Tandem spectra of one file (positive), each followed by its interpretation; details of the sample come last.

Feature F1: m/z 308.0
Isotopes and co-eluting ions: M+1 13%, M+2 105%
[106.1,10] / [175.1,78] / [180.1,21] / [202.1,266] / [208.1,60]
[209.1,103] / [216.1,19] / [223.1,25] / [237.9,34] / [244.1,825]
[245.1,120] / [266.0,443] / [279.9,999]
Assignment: Likely inorganic or metal-containing ion. This scan alone may not settle the call. Estimated probability 0.78. tR 0.9 min. Energy setting: 35.

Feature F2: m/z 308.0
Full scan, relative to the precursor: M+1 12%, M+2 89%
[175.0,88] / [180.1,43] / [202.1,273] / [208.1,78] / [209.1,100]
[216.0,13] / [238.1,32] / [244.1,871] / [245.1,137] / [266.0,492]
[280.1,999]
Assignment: Likely inorganic or metal-containing ion. This scan alone may not settle the call. Estimated probability 0.78. tR 0.9 min. Energy setting: 35.

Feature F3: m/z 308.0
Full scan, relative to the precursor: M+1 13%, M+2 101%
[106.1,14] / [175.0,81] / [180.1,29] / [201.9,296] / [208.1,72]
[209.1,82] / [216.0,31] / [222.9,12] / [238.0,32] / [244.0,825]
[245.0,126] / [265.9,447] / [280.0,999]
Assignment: Likely inorganic or metal-containing ion. This scan alone may not settle the call. Estimated probability 0.78. tR 0.9 min. Energy setting: 35.

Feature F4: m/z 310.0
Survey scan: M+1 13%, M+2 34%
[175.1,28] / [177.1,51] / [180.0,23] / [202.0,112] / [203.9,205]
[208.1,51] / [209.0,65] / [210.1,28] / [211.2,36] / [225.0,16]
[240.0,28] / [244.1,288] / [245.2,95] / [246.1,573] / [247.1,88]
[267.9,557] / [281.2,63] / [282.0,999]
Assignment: Likely inorganic or metal-containing ion. This scan alone may not settle the call. Estimated probability 0.78. tR 0.9 min. Energy setting: 35.

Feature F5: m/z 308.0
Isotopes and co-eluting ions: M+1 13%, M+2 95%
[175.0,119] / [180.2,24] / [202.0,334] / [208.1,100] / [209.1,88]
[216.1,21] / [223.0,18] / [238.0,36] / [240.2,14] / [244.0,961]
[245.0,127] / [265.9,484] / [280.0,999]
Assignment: Likely inorganic or metal-containing ion. This scan alone may not settle the call. Estimated probability 0.78. tR 0.9 min. Energy setting: 35.

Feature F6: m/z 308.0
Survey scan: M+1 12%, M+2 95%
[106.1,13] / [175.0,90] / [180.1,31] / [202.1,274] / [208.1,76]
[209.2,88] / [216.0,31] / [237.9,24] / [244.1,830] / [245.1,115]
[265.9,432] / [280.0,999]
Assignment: Likely inorganic or metal-containing ion. This scan alone may not settle the call. Estimated probability 0.78. tR 1.0 min. Energy setting: 35.

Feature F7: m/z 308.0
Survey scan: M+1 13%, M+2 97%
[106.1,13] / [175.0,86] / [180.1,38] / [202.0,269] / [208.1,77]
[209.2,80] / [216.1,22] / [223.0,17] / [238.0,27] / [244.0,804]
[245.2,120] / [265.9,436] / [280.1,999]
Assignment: Likely inorganic or metal-containing ion. This scan alone may not settle the call. Estimated probability 0.78. tR 1.0 min. Energy setting: 35.

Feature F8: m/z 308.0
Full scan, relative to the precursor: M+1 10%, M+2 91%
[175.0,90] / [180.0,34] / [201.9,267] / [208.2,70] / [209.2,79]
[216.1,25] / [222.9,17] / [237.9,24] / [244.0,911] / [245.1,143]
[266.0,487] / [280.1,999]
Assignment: Likely inorganic or metal-containing ion. This scan alone may not settle the call. Estimated probability 0.78. tR 1.0 min. Energy setting: 35.

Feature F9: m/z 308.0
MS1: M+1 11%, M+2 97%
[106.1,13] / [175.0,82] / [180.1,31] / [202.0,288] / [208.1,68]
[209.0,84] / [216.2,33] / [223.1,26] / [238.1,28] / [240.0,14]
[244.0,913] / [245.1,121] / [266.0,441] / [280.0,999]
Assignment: Likely inorganic or metal-containing ion. This scan alone may not settle the call. Estimated probability 0.78. tR 1.0 min. Energy setting: 35.

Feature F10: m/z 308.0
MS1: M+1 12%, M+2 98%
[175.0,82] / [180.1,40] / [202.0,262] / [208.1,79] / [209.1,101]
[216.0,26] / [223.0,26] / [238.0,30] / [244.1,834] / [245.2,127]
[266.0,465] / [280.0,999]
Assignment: Likely inorganic or metal-containing ion. This scan alone may not settle the call. Estimated probability 0.78. tR 1.1 min. Energy setting: 35.

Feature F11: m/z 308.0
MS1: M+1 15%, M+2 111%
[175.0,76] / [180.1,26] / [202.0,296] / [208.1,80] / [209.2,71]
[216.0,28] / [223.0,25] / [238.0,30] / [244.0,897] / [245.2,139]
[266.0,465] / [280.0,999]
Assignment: Likely inorganic or metal-containing ion. This scan alone may not settle the call. Estimated probability 0.78. tR 1.1 min. Energy setting: 35.

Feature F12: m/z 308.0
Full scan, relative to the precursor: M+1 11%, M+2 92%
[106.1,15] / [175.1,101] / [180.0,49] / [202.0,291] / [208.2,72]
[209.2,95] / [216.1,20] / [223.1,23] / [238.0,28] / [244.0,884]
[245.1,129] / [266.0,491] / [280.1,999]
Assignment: Likely inorganic or metal-containing ion. This scan alone may not settle the call. Estimated probability 0.78. tR 1.1 min. Energy setting: 35.

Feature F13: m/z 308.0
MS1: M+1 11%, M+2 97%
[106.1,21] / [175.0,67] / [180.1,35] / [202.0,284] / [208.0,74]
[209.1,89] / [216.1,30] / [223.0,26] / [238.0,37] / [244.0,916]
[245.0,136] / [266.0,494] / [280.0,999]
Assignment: Likely inorganic or metal-containing ion. This scan alone may not settle the call. Estimated probability 0.78. tR 1.1 min. Energy setting: 35.

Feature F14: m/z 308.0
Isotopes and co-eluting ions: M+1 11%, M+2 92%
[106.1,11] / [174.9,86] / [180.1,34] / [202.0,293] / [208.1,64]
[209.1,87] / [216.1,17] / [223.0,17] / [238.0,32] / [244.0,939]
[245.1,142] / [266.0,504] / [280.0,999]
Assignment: Likely inorganic or metal-containing ion. This scan alone may not settle the call. Estimated probability 0.78. tR 1.2 min. Energy setting: 35.

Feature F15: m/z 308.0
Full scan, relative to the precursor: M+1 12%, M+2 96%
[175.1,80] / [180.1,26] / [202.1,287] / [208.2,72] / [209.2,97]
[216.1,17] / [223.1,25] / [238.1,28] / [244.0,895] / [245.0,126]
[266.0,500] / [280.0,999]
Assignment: Likely inorganic or metal-containing ion. This scan alone may not settle the call. Estimated probability 0.78. tR 1.2 min. Energy setting: 35.

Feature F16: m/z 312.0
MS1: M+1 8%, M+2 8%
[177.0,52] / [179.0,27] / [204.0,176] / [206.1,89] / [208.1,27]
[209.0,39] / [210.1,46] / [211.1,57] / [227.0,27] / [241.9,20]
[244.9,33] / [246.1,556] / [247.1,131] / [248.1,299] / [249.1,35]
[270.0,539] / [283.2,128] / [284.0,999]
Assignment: Likely inorganic or metal-containing ion. This scan alone may not settle the call. Estimated probability 0.78. tR 1.2 min. Energy setting: 35.

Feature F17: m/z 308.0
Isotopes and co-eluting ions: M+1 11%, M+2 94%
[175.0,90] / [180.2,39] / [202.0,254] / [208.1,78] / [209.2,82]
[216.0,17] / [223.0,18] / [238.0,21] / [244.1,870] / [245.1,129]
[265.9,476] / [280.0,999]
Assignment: Likely inorganic or metal-containing ion. This scan alone may not settle the call. Estimated probability 0.78. tR 1.2 min. Energy setting: 35.

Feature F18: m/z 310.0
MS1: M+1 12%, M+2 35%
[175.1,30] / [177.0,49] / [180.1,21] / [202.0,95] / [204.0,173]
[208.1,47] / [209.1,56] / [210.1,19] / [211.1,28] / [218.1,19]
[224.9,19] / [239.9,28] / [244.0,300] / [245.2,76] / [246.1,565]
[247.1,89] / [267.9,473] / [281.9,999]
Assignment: Likely inorganic or metal-containing ion. This scan alone may not settle the call. Estimated probability 0.78. tR 1.2 min. Energy setting: 35.

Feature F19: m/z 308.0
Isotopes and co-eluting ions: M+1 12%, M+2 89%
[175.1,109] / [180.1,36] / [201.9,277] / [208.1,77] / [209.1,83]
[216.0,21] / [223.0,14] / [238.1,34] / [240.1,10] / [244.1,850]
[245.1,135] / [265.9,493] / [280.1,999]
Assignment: Likely inorganic or metal-containing ion. This scan alone may not settle the call. Estimated probability 0.78. tR 1.2 min. Energy setting: 35.

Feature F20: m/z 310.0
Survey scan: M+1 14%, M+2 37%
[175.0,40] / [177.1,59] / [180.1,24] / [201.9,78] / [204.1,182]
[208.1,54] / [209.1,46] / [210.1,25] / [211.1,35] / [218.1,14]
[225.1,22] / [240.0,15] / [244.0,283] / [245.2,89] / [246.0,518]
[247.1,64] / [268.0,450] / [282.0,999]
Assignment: Likely inorganic or metal-containing ion. This scan alone may not settle the call. Estimated probability 0.78. tR 1.2 min. Energy setting: 35.

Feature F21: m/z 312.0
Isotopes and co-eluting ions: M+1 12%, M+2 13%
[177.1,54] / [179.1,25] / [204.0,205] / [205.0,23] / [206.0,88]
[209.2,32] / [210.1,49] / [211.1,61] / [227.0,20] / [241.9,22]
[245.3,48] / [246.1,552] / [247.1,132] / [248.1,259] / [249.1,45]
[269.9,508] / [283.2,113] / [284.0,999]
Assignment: Likely inorganic or metal-containing ion. This scan alone may not settle the call. Estimated probability 0.78. tR 1.2 min. Energy setting: 35.

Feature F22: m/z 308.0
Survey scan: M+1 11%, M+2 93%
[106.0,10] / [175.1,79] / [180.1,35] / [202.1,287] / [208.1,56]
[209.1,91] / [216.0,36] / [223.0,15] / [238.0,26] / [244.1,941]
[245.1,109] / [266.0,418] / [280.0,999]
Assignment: Likely inorganic or metal-containing ion. This scan alone may not settle the call. Estimated probability 0.78. tR 1.3 min. Energy setting: 35.

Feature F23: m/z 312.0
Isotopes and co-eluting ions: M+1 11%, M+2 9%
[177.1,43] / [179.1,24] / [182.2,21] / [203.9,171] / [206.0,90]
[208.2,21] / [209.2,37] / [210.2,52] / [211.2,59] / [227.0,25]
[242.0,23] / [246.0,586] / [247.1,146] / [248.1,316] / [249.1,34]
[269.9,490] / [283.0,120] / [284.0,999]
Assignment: Likely inorganic or metal-containing ion. This scan alone may not settle the call. Estimated probability 0.78. tR 1.3 min. Energy setting: 35.

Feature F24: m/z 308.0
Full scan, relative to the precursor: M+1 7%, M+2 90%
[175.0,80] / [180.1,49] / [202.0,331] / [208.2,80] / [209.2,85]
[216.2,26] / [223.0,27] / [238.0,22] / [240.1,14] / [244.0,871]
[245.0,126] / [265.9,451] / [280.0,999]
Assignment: Likely inorganic or metal-containing ion. This scan alone may not settle the call. Estimated probability 0.78. tR 1.3 min. Energy setting: 35.

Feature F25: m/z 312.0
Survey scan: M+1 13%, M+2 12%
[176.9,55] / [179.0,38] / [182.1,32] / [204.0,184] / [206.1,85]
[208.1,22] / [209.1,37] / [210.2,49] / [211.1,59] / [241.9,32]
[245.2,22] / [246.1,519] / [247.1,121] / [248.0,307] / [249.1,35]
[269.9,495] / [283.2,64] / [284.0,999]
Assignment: Likely inorganic or metal-containing ion. This scan alone may not settle the call. Estimated probability 0.78. tR 1.3 min. Energy setting: 35.

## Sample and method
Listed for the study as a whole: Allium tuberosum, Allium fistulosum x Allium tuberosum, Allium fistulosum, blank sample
MS platform: LTQ-FT (Thermo Fisher Scientific)
This injection: tissue: leaf; cultivar: Nakamidori; organism: Allium fistulosum x Allium tuberosum
Title: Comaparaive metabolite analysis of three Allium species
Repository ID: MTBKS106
